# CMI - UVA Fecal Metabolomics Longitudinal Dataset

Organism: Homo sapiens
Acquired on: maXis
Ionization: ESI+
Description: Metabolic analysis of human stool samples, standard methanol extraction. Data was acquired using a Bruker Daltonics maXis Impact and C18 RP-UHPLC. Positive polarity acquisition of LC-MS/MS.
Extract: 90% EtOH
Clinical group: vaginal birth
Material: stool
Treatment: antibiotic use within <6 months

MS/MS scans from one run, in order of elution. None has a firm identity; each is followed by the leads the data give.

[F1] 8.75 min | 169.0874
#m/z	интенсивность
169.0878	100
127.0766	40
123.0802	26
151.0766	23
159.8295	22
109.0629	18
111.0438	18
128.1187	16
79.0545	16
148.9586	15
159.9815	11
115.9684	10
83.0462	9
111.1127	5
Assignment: Losses from the precursor: H2O to 151.0766, C2H2O to 127.0766. Low-mass fragments fit 127.0766 C7H11O2+, 79.0545 C6H7+.

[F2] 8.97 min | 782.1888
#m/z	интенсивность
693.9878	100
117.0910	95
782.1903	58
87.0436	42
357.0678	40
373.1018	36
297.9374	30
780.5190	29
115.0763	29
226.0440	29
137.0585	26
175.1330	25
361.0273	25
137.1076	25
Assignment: Low-mass fragments fit 137.1076 C8H13N2+, 115.0763 C6H11O2+, 87.0436 C4H7O2+.

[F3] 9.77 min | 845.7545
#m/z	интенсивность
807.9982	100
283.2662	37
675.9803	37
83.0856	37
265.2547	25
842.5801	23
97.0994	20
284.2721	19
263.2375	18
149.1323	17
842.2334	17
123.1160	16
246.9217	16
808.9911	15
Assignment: Low-mass fragments fit 83.0856 C6H11+.
